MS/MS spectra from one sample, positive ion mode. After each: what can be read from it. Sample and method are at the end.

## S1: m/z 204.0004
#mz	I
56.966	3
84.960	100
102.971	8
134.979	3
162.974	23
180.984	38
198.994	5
Likely inorganic or metal-containing ion. Observed at 257 s.

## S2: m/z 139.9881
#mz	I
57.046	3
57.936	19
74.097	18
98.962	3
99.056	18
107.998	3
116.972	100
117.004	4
Likely inorganic or metal-containing ion. A better scan would help confirm this. Observed at 265 s.

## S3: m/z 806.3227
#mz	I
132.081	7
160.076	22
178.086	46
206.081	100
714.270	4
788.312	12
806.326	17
Precursor loses H2O to 788.312. Low-mass fragments fit 132.081 C9H10N+. No confident formula. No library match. Observed at 256 s.

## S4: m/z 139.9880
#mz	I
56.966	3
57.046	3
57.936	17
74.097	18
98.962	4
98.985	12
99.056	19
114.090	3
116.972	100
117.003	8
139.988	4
Likely inorganic or metal-containing ion. A better scan would help confirm this. Observed at 267 s.

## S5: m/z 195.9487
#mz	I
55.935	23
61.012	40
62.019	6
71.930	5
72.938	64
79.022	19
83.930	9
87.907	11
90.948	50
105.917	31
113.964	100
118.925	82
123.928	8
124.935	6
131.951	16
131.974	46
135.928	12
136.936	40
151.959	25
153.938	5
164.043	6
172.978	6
Likely inorganic or metal-containing ion. Observed at 260 s.

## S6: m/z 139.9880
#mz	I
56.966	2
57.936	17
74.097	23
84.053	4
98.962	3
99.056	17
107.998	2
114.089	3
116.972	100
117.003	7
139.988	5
Likely inorganic or metal-containing ion. A better scan would help confirm this. Observed at 259 s.

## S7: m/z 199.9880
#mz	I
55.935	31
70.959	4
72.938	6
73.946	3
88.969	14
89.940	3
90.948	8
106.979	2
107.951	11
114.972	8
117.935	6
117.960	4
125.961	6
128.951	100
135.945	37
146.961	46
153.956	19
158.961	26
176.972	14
Likely inorganic or metal-containing ion. Observed at 261 s.

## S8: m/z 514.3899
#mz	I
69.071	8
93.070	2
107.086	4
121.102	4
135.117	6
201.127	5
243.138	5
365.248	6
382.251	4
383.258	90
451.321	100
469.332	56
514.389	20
Ion formula probably C32H52NO4+. Observed at 267 s.
Peaks: 514.389 C32H52NO4+ precursor | 469.332 C30H45O4+ | 451.321 C30H43O3+ | 383.258 C25H35O3+ | 243.138 C16H19O2+ | 201.127 C14H17O+ | 135.117 C10H15+ | 121.102 C9H13+ | 107.086 C8H11+ | 69.071 C5H9+

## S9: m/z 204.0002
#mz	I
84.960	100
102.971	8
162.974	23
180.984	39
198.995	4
Likely inorganic or metal-containing ion. Observed at 259 s.

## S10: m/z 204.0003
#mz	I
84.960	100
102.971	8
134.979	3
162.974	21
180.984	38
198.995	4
Likely inorganic or metal-containing ion. Observed at 263 s.

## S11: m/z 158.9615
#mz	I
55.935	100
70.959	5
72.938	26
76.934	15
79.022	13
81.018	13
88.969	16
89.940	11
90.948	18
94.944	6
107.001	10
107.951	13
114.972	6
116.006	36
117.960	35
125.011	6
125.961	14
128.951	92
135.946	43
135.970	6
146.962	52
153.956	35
Likely inorganic or metal-containing ion. Observed at 257 s.

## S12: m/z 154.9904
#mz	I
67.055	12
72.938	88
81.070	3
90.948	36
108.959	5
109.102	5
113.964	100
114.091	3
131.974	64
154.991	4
Likely inorganic or metal-containing ion. Observed at 259 s.

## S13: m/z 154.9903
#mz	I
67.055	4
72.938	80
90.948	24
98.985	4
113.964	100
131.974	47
Likely inorganic or metal-containing ion. Observed at 268 s.

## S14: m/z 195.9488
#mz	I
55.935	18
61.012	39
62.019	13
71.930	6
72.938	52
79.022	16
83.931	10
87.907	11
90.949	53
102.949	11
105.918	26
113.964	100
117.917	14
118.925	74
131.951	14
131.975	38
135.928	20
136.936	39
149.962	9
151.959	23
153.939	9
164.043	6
Likely inorganic or metal-containing ion. Observed at 264 s.

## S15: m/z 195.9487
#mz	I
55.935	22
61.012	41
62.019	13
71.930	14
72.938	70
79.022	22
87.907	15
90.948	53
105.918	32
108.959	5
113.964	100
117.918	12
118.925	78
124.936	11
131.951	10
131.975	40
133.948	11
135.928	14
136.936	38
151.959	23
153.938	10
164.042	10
Likely inorganic or metal-containing ion. Observed at 257 s.

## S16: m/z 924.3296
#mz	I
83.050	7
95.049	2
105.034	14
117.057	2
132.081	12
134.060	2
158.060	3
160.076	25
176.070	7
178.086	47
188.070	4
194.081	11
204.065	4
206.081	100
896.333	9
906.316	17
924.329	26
Low-mass fragments fit 132.081 C9H10N+, 83.050 C5H7O+. No confident formula. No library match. Observed at 264 s.

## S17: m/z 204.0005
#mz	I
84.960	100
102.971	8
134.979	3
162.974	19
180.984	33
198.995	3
Likely inorganic or metal-containing ion. Observed at 266 s.

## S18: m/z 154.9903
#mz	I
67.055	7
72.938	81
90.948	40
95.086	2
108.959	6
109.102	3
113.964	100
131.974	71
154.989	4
Likely inorganic or metal-containing ion. Observed at 257 s.

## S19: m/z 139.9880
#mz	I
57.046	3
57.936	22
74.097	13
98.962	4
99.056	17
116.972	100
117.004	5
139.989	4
Likely inorganic or metal-containing ion. A better scan would help confirm this. Observed at 262 s.

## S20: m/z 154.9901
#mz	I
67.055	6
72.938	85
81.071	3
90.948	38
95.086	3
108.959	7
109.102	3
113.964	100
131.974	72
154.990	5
Likely inorganic or metal-containing ion. Observed at 262 s.

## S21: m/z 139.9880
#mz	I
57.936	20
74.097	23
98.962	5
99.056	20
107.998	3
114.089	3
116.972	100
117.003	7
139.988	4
Likely inorganic or metal-containing ion. A better scan would help confirm this. Observed at 257 s.

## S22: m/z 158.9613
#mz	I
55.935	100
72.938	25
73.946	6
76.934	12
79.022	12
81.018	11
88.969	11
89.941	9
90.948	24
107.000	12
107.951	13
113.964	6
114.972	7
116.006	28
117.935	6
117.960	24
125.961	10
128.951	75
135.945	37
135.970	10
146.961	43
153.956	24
Likely inorganic or metal-containing ion. Observed at 260 s.

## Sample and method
Species: Carissa bispinosa
MS platform: Q Exactive
Extract: ethyl acetate (100%)
Material: leaves
Method: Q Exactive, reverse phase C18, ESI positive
Project: sdiv ecometabolomics toydataset
Repository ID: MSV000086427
